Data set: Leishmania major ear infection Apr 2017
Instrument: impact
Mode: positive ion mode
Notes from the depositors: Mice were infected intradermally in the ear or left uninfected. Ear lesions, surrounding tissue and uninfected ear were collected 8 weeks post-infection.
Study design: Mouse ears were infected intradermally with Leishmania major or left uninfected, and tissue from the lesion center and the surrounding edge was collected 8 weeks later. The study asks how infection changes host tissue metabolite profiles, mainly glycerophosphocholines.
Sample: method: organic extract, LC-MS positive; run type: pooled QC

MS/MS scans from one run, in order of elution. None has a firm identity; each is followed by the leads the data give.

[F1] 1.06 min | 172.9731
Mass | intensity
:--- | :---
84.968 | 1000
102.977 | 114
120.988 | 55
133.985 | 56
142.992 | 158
Likely inorganic or metal-containing ion.

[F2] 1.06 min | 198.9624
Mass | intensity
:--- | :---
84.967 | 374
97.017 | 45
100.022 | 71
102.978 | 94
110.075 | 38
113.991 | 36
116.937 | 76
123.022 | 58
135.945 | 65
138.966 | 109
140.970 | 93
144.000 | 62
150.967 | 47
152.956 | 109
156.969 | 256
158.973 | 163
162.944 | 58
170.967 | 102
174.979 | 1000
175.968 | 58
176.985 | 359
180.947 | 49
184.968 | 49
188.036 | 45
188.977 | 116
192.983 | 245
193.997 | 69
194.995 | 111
Likely inorganic or metal-containing ion.

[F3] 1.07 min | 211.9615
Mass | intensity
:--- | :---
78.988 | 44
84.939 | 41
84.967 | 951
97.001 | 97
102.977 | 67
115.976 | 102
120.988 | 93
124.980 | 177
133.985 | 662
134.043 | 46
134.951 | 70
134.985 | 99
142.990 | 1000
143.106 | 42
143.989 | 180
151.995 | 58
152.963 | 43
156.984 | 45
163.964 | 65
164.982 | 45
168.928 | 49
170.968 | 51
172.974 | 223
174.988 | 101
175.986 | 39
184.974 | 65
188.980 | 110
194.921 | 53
Likely inorganic or metal-containing ion.

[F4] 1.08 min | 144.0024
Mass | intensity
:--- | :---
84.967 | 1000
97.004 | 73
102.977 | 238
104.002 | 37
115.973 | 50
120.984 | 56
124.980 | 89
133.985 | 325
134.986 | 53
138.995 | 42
Likely inorganic or metal-containing ion.

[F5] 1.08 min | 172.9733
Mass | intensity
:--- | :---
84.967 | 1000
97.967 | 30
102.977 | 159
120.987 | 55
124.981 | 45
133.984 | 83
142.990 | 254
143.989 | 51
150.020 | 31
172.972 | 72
Likely inorganic or metal-containing ion.

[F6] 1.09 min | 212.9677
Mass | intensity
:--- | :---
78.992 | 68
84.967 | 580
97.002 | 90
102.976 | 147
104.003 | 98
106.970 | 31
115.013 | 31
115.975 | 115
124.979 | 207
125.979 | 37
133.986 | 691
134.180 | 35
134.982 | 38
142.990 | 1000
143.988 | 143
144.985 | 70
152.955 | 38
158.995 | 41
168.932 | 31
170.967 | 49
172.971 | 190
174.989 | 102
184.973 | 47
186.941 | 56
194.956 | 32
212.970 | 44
Likely inorganic or metal-containing ion.

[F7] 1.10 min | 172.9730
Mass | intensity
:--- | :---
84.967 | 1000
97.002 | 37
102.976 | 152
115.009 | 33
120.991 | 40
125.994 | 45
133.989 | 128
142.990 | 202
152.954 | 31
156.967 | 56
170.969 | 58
Likely inorganic or metal-containing ion.

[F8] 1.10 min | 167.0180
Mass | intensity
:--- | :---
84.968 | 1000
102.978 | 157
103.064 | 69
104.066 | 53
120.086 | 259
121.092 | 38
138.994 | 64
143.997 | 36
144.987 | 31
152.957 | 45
Likely inorganic or metal-containing ion. A better scan would help confirm this.

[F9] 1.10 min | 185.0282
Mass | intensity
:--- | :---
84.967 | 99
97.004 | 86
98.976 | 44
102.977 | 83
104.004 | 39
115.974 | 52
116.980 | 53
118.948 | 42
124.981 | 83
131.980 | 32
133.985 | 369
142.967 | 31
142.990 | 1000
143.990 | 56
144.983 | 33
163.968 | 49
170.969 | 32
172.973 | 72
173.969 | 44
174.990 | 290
Likely inorganic or metal-containing ion.

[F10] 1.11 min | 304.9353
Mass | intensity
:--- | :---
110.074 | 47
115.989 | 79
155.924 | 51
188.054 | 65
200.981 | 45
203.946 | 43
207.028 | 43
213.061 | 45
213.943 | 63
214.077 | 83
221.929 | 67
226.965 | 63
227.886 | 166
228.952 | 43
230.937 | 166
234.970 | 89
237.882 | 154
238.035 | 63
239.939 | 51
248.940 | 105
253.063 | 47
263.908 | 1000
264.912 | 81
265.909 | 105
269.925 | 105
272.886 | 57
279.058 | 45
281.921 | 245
Likely inorganic or metal-containing ion. A better scan would help confirm this.

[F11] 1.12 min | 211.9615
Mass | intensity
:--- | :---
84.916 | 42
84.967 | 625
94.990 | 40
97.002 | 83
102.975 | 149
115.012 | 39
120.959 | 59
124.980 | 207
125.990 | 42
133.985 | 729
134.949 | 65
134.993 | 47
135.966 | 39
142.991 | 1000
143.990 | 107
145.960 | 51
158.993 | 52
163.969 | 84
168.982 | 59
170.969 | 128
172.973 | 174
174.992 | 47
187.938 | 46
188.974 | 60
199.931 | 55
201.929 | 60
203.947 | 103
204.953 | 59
Likely inorganic or metal-containing ion.

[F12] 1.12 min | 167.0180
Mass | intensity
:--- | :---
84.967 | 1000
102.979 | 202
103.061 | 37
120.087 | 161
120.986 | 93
Likely inorganic or metal-containing ion. A better scan would help confirm this.

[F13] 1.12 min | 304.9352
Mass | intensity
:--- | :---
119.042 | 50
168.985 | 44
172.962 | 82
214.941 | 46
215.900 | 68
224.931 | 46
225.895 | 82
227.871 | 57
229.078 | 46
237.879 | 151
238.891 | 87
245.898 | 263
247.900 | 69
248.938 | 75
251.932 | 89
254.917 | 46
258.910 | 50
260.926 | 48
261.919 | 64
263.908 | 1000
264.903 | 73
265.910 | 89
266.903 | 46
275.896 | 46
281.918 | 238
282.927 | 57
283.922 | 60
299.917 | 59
Likely inorganic or metal-containing ion. A better scan would help confirm this.

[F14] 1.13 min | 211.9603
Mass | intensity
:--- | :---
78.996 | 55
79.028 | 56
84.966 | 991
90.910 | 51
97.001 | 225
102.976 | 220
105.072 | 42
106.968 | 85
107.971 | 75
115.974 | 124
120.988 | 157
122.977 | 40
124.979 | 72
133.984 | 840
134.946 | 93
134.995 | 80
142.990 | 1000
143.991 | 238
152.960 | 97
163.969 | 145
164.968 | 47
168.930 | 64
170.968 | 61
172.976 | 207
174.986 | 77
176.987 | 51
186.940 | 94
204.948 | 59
Likely inorganic or metal-containing ion.

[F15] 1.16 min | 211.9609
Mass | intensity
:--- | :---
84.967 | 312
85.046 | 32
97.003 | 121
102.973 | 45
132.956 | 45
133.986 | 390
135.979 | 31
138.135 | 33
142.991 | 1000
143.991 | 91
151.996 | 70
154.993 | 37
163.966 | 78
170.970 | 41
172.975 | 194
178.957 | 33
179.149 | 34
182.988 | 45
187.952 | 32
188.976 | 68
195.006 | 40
Likely inorganic or metal-containing ion.

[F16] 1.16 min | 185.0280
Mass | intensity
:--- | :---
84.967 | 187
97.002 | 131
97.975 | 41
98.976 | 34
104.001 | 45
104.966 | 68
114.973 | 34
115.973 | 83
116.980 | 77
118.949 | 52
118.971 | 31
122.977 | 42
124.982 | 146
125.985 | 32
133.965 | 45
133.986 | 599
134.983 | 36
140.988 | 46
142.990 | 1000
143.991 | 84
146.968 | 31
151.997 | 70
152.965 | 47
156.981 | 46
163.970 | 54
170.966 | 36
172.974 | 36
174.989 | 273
Likely inorganic or metal-containing ion.

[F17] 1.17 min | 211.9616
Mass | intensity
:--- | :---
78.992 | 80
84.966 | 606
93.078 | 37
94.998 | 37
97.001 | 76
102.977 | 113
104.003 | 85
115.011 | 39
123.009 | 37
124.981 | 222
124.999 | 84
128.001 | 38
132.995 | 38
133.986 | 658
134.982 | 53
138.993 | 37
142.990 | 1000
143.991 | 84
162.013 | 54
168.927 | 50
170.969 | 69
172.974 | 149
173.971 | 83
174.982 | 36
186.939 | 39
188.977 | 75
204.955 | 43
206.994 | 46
Likely inorganic or metal-containing ion.

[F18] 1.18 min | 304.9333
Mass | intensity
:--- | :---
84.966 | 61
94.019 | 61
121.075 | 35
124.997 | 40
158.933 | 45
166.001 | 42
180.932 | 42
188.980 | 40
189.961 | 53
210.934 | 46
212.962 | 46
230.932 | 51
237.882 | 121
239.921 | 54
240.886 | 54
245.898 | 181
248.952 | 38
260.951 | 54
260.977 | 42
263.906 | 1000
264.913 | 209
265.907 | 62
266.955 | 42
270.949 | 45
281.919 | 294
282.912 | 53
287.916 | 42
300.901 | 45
Likely inorganic or metal-containing ion.

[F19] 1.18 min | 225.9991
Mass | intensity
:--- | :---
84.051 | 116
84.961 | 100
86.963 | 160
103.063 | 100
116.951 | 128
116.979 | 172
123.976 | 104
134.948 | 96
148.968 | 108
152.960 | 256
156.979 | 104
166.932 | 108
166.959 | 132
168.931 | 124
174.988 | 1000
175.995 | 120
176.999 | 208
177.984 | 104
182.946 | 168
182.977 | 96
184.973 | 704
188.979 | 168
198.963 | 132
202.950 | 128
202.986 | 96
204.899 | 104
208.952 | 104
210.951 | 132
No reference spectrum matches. Candidate ion formulas, none certain: C9H8NO2S2+ (34% of fragment height).
